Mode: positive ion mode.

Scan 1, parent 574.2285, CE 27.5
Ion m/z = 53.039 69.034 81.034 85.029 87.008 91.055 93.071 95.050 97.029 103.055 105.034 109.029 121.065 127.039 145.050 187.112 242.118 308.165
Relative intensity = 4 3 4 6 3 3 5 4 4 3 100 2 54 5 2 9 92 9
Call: Ion formula probably C29H36NO11+.

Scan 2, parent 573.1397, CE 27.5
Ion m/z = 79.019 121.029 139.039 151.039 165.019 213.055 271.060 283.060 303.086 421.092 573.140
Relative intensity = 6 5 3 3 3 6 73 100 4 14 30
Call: C31H25O11+; most likely C31H24O11 as [M+H]+. No structure assigned.

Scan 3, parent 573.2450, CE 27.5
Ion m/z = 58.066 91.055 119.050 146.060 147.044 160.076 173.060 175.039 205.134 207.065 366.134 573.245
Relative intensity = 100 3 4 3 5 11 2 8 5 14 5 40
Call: C29H37N2O10+; most likely C29H36N2O10 as [M+H]+. No structure assigned. Class: Organooxygen compounds.
Chance of each structure for C29H36N2O10 [M+H]+: COc1cc(C=CC(=O)OCC2OC(Oc3ccc4[nH]cc(CCN(C)C)c4c3)C(O)C(O)C2O)cc(OC)c1O (in silico) (9%); COc1cc(C=CC(=O)Oc2cccc3[nH]cc(CCN(C)C)c23)cc(OC)c1OC1OC(CO)C(O)C(O)C1O (in silico) (6%); other (85%)

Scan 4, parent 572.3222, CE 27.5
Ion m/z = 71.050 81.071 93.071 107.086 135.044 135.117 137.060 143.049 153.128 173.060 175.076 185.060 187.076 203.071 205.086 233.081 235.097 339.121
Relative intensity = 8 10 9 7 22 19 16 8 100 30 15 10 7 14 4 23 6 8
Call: Ion formula probably C32H46NO8+.

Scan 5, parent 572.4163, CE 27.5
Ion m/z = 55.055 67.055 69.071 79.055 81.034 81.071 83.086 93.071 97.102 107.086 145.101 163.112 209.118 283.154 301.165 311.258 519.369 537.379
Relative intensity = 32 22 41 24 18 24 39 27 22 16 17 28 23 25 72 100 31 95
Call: Precursor loses H2O + NH3 to 537.379. Ion formula probably C31H58NO8+.

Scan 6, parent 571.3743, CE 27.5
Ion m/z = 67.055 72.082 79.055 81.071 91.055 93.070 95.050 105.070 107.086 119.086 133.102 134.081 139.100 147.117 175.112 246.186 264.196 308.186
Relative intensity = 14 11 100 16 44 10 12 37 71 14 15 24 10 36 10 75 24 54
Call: Ion formula probably C33H51N2O6+.

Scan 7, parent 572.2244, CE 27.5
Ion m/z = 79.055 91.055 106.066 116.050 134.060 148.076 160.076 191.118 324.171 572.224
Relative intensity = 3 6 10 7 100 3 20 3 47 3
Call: Low-mass fragments fit 116.050 C8H6N+, 106.066 C7H8N+, 91.055 C7H7+. Candidate ion formulas, none certain: C28H34N3O10+ (score 0.59, explains 93%). Top candidate: [M+H]+ of C28H33N3O10.

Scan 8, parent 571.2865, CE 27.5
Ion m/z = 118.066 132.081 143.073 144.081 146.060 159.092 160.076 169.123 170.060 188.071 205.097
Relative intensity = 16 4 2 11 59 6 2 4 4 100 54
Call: Low-mass fragments fit 159.092 C10H11N2+, 144.081 C10H10N+, 118.066 C8H8N+. Candidate ion formulas, none certain: C27H43N2O11+ (score 0.62, explains 96%). Top candidate: [M+NH4]+ of C27H39NO11.

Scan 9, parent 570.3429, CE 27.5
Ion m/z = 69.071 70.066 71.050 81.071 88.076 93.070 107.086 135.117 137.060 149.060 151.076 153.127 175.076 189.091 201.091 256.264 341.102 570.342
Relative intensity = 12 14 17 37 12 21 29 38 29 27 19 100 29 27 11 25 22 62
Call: Ion formula probably C33H48NO7+.

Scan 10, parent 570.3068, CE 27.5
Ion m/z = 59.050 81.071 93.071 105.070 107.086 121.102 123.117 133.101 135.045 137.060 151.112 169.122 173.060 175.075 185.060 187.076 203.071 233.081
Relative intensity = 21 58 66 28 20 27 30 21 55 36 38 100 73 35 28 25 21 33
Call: C32H44NO8+; most likely C32H40O8 as [M+NH4]+. No structure assigned.

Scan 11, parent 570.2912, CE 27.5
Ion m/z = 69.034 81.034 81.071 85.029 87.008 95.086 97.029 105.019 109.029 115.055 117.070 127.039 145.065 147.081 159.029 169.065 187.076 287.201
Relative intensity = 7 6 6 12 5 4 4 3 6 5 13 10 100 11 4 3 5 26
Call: Low-mass fragments fit 127.039 C6H7O3+, 117.070 C9H9+, 109.029 C6H5O2+, 85.029 C4H5O2+, 81.071 C6H9+, 81.034 C5H5O+. Candidate ion formulas, none certain: C28H44NO11+ (score 0.88, explains 93%). Top candidate: [M+NH4]+ of C28H40O11.

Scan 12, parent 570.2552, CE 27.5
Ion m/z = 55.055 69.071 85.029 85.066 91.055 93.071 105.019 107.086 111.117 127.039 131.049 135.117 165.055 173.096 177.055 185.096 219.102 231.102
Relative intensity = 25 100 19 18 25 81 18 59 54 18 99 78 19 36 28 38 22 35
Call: Ion formula probably C27H40NO12+.

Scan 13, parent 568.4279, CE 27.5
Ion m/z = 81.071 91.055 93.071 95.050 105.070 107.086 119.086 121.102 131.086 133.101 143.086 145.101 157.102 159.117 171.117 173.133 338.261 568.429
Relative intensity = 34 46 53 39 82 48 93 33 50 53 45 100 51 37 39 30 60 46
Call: Low-mass fragments fit 157.102 C12H13+, 145.101 C11H13+, 133.101 C10H13+, 131.086 C10H11+, 119.086 C9H11+, 107.086 C8H11+, 105.070 C8H9+, 93.071 C7H9+. Candidate ion formulas, none certain: C36H59NO2P+ (score 0.14, explains 100%).

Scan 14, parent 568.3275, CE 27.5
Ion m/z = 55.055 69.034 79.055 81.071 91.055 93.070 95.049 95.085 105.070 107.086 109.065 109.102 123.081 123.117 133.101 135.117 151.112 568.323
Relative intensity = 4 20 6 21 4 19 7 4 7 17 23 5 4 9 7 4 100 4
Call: Ion formula probably C33H46NO7+.

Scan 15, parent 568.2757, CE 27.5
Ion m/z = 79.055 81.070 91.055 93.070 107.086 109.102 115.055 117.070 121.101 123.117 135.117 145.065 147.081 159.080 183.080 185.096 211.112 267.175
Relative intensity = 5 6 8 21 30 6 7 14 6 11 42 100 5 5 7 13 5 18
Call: Low-mass fragments fit 135.117 C10H15+, 123.117 C9H15+, 117.070 C9H9+, 115.055 C9H7+, 109.102 C8H13+, 107.086 C8H11+, 93.070 C7H9+, 91.055 C7H7+. Candidate ion formulas, none certain: C28H42NO11+ (score 0.88, explains 97%). Top candidate: [M+NH4]+ of C28H38O11.

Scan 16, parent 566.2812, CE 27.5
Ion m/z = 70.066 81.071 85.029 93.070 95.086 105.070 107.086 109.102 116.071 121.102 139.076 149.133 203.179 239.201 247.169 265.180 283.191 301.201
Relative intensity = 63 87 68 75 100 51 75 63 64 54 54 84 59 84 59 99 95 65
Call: Ion formula probably C25H44NO13+.

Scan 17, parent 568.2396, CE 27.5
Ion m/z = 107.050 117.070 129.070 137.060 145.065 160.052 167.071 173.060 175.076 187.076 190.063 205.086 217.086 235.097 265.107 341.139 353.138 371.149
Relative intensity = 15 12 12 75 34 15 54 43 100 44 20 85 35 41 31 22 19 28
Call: [M+NH4]+ of C27H34O12; a weak lead is Isoeucommin A, COc1cc(C2OCC3C(c4cc(OC)c(O)c(OC)c4)OCC23)ccc1OC1OC(CO)C(O)C(O)C1O or something close to it.
Chance of each structure for C27H34O12 [M+NH4]+: Eucommin A, COc1cc(C2OCC3C(c4cc(OC)c(OC5OC(CO)C(O)C(O)C5O)c(OC)c4)OCC23)ccc1O (16%); Isoeucommin A, COc1cc(C2OCC3C(c4cc(OC)c(O)c(OC)c4)OCC23)ccc1OC1OC(CO)C(O)C(O)C1O (8%); other (76%)

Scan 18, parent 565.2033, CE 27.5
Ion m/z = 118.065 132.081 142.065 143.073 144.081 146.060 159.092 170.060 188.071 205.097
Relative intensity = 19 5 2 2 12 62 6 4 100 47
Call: Low-mass fragments fit 159.092 C10H11N2+, 144.081 C10H10N+, 132.081 C9H10N+, 118.065 C8H8N+. Candidate ion formulas, none certain: C26H33N2O12+ (score 0.69, explains 97%).

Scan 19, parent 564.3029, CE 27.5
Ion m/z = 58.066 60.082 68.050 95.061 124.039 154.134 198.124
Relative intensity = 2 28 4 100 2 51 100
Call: Low-mass fragments fit 154.134 C8H16N3+, 95.061 C5H7N2+. Candidate ion formulas, none certain: C27H42N5O8+ (score 0.10, explains 75%).

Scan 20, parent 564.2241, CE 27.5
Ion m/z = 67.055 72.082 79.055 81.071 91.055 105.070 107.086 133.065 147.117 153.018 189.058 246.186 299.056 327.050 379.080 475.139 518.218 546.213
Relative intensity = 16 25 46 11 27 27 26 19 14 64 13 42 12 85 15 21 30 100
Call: Ion formula probably C31H34NO9+.

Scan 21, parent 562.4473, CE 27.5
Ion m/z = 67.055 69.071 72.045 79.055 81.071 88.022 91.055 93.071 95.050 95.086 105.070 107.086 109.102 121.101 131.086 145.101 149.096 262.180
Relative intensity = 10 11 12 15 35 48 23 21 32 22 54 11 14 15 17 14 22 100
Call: Ion formula probably C34H60NO5+.

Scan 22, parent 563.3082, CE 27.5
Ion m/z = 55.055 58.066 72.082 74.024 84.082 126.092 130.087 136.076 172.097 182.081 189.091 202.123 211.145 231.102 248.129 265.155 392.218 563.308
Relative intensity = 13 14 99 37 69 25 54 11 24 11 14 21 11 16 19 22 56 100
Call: Low-mass fragments fit 172.097 C8H14NO3+, 136.076 C8H10NO+, 130.087 C6H12NO2+, 126.092 C7H12NO+, 84.082 C5H10N+. Commonly read as 84.082 (lysine or pipecolate immonium), though other structures fit.

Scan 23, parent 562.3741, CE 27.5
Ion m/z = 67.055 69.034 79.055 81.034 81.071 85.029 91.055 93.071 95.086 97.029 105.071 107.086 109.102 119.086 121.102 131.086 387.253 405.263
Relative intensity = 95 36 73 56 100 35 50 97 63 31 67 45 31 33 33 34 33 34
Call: Ion formula probably C32H52NO7+.

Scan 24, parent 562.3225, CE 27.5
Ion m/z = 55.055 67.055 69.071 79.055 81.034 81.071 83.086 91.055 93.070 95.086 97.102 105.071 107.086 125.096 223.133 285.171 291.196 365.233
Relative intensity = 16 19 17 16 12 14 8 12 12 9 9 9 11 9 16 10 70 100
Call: C27H48NO11+; most likely C27H44O11 as [M+NH4]+. No structure assigned.

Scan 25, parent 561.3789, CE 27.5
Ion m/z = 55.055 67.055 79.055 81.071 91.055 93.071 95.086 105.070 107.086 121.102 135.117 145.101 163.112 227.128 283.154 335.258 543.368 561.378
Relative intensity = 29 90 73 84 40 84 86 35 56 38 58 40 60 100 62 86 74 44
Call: Precursor loses H2O to 543.368. C33H53O7+; most likely C33H52O7 as [M+H]+. No structure assigned.

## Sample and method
Organism listed for the study: Zanthoxylum armatum
Mass spectrometer: Q Exactive
Study: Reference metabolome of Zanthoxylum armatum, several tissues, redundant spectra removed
